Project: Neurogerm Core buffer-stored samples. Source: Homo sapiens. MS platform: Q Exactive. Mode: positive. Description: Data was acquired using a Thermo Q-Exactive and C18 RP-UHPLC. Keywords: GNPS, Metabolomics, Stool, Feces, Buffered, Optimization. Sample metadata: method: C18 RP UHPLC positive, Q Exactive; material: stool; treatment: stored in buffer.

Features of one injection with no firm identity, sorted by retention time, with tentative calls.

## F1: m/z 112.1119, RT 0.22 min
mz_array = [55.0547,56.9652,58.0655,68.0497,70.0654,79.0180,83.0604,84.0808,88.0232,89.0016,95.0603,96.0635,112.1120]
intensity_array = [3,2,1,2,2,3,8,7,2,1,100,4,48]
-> Ion formula C7H14N+; adduct and structure open. Possibly formed in the source. Much of the strong signal is not assigned to this ion.

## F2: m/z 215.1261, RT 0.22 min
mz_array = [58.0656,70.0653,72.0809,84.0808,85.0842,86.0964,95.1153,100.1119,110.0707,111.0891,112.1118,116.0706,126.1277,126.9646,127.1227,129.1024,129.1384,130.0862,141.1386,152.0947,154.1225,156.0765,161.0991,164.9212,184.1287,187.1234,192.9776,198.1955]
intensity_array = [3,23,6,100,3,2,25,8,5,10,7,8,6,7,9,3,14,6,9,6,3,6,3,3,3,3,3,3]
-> By mass alone: 156.0765 C6H10N3O2+, 141.1386 C8H17N2+, 112.1118 C7H14N+, 110.0707 C5H8N3+, 84.0808 C5H10N+, 72.0809 C4H10N+, 70.0653 C4H8N+. No confident formula. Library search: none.

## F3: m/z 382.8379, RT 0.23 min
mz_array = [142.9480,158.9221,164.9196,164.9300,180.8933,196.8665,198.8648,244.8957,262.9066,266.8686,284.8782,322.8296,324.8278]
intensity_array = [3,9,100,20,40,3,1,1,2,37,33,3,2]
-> Reads as inorganic or metal-containing ion. Estimated probability 0.65.

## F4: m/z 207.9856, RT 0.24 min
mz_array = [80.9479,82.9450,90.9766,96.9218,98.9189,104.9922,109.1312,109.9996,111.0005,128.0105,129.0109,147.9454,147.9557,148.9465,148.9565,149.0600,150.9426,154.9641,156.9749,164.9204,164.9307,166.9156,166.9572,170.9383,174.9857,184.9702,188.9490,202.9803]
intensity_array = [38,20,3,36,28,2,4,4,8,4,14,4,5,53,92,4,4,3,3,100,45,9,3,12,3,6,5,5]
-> Reads as inorganic or metal-containing ion. Estimated probability 0.80.

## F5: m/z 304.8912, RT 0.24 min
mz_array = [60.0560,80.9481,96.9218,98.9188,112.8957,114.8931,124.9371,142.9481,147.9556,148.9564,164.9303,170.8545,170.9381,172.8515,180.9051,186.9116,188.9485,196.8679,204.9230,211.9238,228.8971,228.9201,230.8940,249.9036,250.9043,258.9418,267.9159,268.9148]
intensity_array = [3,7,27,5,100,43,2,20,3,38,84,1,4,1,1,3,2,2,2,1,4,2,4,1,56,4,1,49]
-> Reads as inorganic or metal-containing ion. Estimated probability 0.65.

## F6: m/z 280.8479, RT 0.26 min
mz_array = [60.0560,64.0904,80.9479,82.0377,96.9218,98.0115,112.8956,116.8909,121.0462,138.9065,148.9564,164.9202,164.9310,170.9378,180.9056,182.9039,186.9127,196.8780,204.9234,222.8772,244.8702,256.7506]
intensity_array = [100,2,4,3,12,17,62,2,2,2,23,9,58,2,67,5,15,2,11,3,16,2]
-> Reads as inorganic or metal-containing ion. Estimated probability 0.80.

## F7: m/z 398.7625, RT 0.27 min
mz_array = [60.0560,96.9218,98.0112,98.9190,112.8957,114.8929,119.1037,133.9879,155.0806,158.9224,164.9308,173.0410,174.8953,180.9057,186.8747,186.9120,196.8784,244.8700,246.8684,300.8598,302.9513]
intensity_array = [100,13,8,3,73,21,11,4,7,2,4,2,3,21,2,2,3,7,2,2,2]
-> Reads as inorganic or metal-containing ion. Estimated probability 0.65.

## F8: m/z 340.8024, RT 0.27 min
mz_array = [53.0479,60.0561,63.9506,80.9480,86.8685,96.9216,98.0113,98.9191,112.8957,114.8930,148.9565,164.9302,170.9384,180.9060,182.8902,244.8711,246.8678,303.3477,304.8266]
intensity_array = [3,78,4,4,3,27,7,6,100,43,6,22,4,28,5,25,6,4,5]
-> Reads as inorganic or metal-containing ion. Estimated probability 0.80.

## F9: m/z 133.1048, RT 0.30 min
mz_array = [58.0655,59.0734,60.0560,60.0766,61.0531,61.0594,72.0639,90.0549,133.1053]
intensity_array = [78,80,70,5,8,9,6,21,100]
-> Ion formula probably C6H14NO2+. The selected precursor is its M+1 isotope peak. Estimated probability 0.61.

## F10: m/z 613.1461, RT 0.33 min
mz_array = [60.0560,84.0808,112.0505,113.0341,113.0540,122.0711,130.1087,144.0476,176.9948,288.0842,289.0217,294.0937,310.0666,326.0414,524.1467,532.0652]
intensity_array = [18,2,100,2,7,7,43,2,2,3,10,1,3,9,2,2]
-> By mass alone: 122.0711 C6H8N3+, 112.0505 C4H6N3O+. No confident formula. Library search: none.

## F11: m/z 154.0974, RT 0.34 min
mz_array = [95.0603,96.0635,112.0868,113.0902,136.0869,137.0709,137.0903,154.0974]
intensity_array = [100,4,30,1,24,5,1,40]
label = ["C5H7N2+ (loss of C2H5NO)","","C5H10N3+ (loss of C2H2O)","","C7H10N3+ (loss of H2O)","C7H9N2O+ (loss of NH3)","","precursor"]
-> [M+H]+ of C7H11N3O; a weak lead is N-Acetylhistamine, CC(=O)NCCc1c[nH]cn1 or something close to it. Estimated probability 0.56.
Candidates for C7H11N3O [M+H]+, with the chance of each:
- N-Acetylhistamine, CC(=O)NCCc1c[nH]cn1 0.44
- not listed 0.56

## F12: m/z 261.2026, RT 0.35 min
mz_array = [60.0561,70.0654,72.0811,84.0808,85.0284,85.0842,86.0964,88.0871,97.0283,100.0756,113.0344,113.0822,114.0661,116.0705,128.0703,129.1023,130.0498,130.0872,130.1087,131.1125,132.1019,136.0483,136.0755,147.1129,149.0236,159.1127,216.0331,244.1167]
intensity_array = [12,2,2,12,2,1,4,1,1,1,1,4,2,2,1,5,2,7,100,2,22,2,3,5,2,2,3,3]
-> No confident formula. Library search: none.

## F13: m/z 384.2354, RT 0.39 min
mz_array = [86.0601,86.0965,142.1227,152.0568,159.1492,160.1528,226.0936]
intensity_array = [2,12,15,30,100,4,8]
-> By mass alone: 159.1492 C8H19N2O+, 142.1227 C8H16NO+, 86.0965 C5H12N+. No confident formula. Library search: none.

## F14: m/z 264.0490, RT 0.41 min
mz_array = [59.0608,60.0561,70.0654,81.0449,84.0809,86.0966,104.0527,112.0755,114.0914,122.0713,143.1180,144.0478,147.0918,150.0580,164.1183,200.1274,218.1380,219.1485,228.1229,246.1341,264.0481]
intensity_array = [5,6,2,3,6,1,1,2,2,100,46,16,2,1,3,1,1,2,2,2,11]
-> No confident formula. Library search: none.

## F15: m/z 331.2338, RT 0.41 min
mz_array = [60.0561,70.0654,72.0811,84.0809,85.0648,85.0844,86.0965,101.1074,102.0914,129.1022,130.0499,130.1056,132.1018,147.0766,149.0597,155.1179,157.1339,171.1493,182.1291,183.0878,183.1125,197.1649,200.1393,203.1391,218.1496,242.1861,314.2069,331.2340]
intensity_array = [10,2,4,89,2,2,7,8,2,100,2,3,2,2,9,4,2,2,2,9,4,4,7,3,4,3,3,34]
label = ["","","C4H10N+","C5H10N+","","","C5H12N+","C5H13N2+","","C6H13N2O+","","","","","C9H9O2+ (loss of C6H22N4O2)","C8H15N2O+ (loss of C7H16N2O3)","","","","","","C11H21N2O+ (loss of C4H10N2O3)","C9H18N3O2+ (loss of C6H13NO2)","","","","","precursor"]
-> [M+H]+ of C15H30N4O4; a weak lead is Lys-Ala-Leu, CC(C)CC(NC(=O)C(C)NC(=O)C(N)CCCCN)C(=O)O or something close to it. Likely class: Polypeptides. Estimated probability 0.52.
Candidates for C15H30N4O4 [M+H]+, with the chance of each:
- Lys-Ala-Ile, CCC(C)C(NC(=O)C(C)NC(=O)C(N)CCCCN)C(=O)O 0.30
- Lys-Ala-Leu, CC(C)CC(NC(=O)C(C)NC(=O)C(N)CCCCN)C(=O)O 0.12
- Lys-Ile-Ala, CCC(C)C(NC(=O)C(N)CCCCN)C(=O)NC(C)C(=O)O 0.05
- not listed 0.53

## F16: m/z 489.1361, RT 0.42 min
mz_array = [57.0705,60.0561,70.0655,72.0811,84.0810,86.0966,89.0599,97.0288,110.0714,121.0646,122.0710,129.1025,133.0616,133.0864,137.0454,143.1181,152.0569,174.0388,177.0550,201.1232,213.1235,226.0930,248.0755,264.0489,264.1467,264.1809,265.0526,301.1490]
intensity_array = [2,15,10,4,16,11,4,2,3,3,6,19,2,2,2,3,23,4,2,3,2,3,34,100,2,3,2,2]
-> By mass alone: 129.1025 C6H13N2O+, 122.0710 C6H8N3+, 86.0966 C5H12N+, 84.0810 C5H10N+, 70.0655 C4H8N+. No confident formula. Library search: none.

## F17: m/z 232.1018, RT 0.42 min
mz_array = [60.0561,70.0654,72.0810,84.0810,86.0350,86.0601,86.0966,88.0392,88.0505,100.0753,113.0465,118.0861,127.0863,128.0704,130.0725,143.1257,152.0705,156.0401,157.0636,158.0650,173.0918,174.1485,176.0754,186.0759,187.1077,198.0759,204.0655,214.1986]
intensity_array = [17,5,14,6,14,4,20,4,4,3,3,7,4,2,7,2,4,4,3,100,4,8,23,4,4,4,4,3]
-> By mass alone: 118.0861 C5H12NO2+, 86.0966 C5H12N+, 84.0810 C5H10N+, 72.0810 C4H10N+, 70.0654 C4H8N+. No confident formula. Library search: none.

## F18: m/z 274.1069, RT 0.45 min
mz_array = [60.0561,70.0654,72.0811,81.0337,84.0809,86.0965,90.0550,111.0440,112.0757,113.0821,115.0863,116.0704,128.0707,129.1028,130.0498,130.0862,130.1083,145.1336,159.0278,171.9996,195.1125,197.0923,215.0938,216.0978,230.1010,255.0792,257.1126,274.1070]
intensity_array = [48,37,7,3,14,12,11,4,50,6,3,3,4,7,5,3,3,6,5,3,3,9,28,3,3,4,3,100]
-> By mass alone: 145.1336 C7H17N2O+, 130.0498 C5H8NO3+, 129.1028 C6H13N2O+, 128.0707 C6H10NO2+, 116.0704 C5H10NO2+, 115.0863 C5H11N2O+, 113.0821 C4H9N4+, 112.0757 C6H10NO+, 111.0440 C6H7O2+, 90.0550 C3H8NO2+, 86.0965 C5H12N+, 84.0809 C5H10N+, 81.0337 C5H5O+, 72.0811 C4H10N+, 70.0654 C4H8N+. No confident formula. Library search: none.

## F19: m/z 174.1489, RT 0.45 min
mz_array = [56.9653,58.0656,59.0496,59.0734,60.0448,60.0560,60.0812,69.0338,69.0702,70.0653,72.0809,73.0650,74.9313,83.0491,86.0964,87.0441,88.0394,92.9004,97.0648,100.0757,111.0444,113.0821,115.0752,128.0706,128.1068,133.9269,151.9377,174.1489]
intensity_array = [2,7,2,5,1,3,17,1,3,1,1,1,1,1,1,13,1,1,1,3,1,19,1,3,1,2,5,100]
label = ["","C3H8N+ (loss of C6H12O2)","C3H7O+ (loss of C6H13NO)","","C2H6NO+ (loss of C7H14O)","","C3H10N+ (loss of C6H10O2)","C4H5O+ (loss of C5H15NO)","C5H9+ (loss of C4H11NO2)","C4H8N+ (loss of C5H12O2)","C4H10N+ (loss of C5H10O2)","C4H9O+ (loss of C5H11NO)","","C5H7O+ (loss of C4H13NO)","C5H12N+ (loss of C4H8O2)","C4H7O2+ (loss of C5H13N)","C3H6NO2+ (loss of C6H14)","","C6H9O+ (loss of C3H11NO)","C5H10NO+ (loss of C4H10O)","","","C6H11O2+ (loss of C3H9N)","","","","","precursor"]
-> Ion formula C9H20NO2+; adduct and structure open. Estimated probability 0.94.
